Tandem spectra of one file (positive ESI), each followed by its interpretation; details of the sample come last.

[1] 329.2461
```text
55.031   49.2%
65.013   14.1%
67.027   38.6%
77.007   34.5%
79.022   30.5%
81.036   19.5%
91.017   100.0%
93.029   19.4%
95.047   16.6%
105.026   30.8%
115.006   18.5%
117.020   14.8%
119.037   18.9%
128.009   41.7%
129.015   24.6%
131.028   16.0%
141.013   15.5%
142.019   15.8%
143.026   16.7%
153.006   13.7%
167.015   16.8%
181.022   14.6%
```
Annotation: Composition C22H33O2+; not identified further. This scan alone may not settle the call. Much of the strong signal is not assigned to this ion. RT = 1.6 min

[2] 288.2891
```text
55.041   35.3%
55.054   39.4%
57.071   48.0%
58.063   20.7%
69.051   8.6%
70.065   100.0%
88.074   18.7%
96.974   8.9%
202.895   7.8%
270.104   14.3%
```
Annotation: Ion formula probably C17H38NO2+. Estimated probability 0.72. RT = 2.0 min.
Annotated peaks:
55.054 = C4H7+
57.071 = C4H9+
70.065 = C4H8N+
88.074 = C4H10NO+
Ranked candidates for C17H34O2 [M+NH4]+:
Isopropyl myristate, CCCCCCCCCCCCCC(=O)OC(C)C (14%)
Ethyl pentadecanoate, CCCCCCCCCCCCCCC(=O)OCC (5%)
Nonyl octanoate, CCCCCCCCCOC(=O)CCCCCCC (4%)
none of these (77%)

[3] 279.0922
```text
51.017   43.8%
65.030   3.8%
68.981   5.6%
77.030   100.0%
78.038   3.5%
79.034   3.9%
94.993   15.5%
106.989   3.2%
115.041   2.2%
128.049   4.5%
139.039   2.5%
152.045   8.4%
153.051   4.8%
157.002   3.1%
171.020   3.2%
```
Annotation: Ion formula probably C8H15N4O7+. This scan alone may not settle the call. Much of the strong signal is not assigned to this ion. RT = 1.9 min

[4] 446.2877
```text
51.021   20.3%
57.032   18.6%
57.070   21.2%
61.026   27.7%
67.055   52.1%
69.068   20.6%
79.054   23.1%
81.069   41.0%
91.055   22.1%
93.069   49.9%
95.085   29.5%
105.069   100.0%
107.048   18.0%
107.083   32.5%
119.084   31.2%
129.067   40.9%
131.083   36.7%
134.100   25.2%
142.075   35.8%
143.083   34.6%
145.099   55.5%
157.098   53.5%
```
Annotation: Ion formula probably C26H40NO5+. Estimated probability 0.80. RT = 1.9 min.
Annotated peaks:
51.021 = C4H3+
57.032 = C3H5O+
57.070 = C4H9+
67.055 = C5H7+
79.054 = C6H7+
81.069 = C6H9+
91.055 = C7H7+
93.069 = C7H9+
95.085 = C7H11+
105.069 = C8H9+
107.048 = C7H7O+
119.084 = C9H11+
145.099 = C11H13+

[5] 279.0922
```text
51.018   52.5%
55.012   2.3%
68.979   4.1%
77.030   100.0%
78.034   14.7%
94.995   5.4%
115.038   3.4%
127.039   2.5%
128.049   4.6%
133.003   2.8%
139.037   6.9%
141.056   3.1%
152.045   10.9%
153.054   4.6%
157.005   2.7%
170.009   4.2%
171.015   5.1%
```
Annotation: Ion formula probably C8H15N4O7+. This scan alone may not settle the call. Much of the strong signal is not assigned to this ion. RT = 1.9 min

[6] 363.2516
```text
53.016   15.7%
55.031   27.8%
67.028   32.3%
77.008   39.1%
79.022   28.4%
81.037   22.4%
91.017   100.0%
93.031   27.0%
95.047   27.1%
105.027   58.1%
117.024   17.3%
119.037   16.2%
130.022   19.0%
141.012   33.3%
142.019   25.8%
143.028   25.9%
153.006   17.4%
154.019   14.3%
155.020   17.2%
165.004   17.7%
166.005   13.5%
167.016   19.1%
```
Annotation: Composition C22H35O4+; not identified further. This scan alone may not settle the call. Much of the strong signal is not assigned to this ion. RT = 1.5 min

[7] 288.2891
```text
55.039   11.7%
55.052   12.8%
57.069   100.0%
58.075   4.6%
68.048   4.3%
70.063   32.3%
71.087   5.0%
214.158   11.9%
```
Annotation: Composition C17H38NO2+; not identified further. Likely class: Fatty Acyls. This scan alone may not settle the call. Estimated probability 0.93. RT = 2.0 min.
Annotated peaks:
57.069 = C4H9+
71.087 = C5H11+
Ranked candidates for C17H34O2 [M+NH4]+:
Isopropyl myristate, CCCCCCCCCCCCCC(=O)OC(C)C (21%)
hexyl undecanoate, CCCCCCCCCCC(=O)OCCCCCC (7%)
Ethyl pentadecanoate, CCCCCCCCCCCCCCC(=O)OCC (4%)
6-methylheptyl nonanoate, CCCCCCCCC(=O)OCCCCCC(C)C (3%)
Nonyl octanoate, CCCCCCCCCOC(=O)CCCCCCC (3%)
none of these (62%)

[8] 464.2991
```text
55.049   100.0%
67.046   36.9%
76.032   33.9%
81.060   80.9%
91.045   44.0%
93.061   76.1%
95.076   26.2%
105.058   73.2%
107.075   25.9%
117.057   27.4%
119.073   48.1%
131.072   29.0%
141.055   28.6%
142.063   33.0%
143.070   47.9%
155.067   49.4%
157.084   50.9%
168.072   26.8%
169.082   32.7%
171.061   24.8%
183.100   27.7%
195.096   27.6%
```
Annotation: Ion formula probably C26H42NO6+. Another ion of the same compound would help confirm this. Much of the strong signal is not assigned to this ion. RT = 1.5 min

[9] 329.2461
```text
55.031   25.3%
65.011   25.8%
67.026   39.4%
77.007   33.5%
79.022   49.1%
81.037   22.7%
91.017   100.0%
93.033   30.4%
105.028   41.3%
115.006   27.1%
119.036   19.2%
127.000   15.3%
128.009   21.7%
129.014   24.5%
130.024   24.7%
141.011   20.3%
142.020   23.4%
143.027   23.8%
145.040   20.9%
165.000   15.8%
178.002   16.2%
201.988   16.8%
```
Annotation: Composition C22H33O2+; not identified further. This scan alone may not settle the call. Much of the strong signal is not assigned to this ion. RT = 1.6 min

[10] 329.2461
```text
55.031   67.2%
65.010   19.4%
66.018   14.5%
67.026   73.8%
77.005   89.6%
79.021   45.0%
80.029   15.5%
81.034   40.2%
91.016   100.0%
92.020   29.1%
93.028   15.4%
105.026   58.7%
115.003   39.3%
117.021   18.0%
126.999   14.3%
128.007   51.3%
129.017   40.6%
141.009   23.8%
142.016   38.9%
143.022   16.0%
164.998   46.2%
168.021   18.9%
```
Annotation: Composition C22H33O2+; not identified further. This scan alone may not settle the call. Much of the strong signal is not assigned to this ion. RT = 1.6 min

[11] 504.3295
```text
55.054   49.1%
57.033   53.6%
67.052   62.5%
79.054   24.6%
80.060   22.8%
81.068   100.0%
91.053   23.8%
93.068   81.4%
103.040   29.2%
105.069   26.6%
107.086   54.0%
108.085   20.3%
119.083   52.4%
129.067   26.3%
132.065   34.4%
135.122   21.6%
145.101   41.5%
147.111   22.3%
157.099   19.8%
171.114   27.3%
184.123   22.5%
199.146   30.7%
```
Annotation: Likely formula C29H45NO6 ([M+H]+, ion C29H46NO6+). This scan alone may not settle the call. Estimated probability 0.73. RT = 1.8 min.
Annotated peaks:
55.054 = C4H7+
57.033 = C3H5O+
79.054 = C6H7+
81.068 = C6H9+
91.053 = C7H7+
93.068 = C7H9+
103.040 = C4H7O3+
105.069 = C8H9+
107.086 = C8H11+
132.065 = C5H10NO3+
145.101 = C11H13+
157.099 = C12H13+
199.146 = C15H19+

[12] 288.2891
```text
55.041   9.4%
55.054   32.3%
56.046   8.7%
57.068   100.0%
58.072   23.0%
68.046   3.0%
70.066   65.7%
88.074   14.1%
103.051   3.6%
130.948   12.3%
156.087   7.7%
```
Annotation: Ion formula probably C17H38NO2+. Estimated probability 0.72. RT = 2.0 min.
Annotated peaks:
55.054 = C4H7+
57.068 = C4H9+

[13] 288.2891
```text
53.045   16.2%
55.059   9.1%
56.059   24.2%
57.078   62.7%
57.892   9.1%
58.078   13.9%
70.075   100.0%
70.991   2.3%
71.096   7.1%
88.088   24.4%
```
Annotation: Ion formula probably C17H38NO2+. This scan alone may not settle the call. Much of the strong signal is not assigned to this ion. RT = 2.0 min

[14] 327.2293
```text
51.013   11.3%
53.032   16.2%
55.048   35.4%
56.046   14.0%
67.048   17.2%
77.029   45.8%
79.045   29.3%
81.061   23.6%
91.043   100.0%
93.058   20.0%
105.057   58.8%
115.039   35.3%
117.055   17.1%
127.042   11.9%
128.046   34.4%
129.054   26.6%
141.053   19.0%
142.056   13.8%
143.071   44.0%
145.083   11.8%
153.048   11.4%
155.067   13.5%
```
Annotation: Ion formula probably C22H31O2+. This scan alone may not settle the call. Much of the strong signal is not assigned to this ion. RT = 1.7 min

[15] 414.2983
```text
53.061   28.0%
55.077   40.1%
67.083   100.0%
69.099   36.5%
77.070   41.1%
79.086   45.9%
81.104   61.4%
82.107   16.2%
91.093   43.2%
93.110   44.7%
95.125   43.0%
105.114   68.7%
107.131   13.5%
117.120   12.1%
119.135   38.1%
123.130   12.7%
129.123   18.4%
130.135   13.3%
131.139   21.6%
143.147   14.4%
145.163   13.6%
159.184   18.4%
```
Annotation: Composition C26H40NO3+; not identified further. This scan alone may not settle the call. Much of the strong signal is not assigned to this ion. RT = 1.9 min

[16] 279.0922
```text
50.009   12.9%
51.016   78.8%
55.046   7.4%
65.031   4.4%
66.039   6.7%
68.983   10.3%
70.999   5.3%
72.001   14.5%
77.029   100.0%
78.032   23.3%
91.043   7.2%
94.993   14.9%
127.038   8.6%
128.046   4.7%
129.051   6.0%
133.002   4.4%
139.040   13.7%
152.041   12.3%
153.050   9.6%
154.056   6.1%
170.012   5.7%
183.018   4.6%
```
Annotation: Ion formula probably C8H15N4O7+. This scan alone may not settle the call. Much of the strong signal is not assigned to this ion. RT = 2.0 min

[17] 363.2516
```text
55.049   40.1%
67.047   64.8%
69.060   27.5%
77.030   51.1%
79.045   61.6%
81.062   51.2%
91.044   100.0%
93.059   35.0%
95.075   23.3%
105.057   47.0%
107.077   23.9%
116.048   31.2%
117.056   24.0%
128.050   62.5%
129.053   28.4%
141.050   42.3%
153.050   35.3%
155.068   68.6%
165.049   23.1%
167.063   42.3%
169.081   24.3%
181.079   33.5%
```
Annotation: Composition C22H35O4+; not identified further. This scan alone may not settle the call. Much of the strong signal is not assigned to this ion. RT = 1.6 min

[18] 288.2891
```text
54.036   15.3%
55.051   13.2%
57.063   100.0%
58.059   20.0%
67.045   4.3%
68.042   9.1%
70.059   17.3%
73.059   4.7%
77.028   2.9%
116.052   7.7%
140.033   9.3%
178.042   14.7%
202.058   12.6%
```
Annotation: Ion formula probably C17H38NO2+. Much of the strong signal is not assigned to this ion. RT = 1.9 min

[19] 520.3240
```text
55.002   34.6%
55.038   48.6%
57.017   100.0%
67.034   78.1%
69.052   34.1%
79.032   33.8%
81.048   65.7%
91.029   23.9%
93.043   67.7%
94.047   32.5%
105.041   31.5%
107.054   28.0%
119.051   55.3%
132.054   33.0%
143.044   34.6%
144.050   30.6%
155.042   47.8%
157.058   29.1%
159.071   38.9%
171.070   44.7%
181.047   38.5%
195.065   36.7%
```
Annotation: Ion formula probably C29H46NO7+. Another ion of the same compound would help confirm this. Much of the strong signal is not assigned to this ion. RT = 1.5 min

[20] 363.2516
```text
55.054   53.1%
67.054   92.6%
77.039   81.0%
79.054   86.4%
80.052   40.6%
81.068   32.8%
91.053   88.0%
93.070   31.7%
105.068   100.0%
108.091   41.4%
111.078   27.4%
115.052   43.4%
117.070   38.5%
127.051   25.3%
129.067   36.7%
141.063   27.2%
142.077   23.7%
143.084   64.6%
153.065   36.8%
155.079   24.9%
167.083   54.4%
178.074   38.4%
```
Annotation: Likely formula C22H34O4 ([M+H]+, ion C22H35O4+). Much of the strong signal is not assigned to this ion. RT = 1.6 min

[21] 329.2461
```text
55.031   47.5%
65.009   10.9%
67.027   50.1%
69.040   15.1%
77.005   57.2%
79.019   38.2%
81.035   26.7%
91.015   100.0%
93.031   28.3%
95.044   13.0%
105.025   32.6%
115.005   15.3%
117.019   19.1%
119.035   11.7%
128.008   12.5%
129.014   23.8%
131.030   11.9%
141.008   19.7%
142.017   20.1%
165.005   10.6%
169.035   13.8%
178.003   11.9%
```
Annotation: Composition C22H33O2+; not identified further. This scan alone may not settle the call. Much of the strong signal is not assigned to this ion. RT = 1.6 min

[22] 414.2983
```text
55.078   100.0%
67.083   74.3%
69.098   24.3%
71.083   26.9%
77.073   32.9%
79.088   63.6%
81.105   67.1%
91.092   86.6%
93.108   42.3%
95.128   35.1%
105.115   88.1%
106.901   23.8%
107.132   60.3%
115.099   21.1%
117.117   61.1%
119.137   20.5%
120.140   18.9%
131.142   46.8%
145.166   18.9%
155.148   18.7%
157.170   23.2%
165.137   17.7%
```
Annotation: Composition C26H40NO3+; not identified further. This scan alone may not settle the call. Much of the strong signal is not assigned to this ion. RT = 1.9 min

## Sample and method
Source: Antarctic bacteria
Mass spectrometer: Agilent QTOF
Medium: CGA
Treatment: lipopolysaccharide (LPS)
Title: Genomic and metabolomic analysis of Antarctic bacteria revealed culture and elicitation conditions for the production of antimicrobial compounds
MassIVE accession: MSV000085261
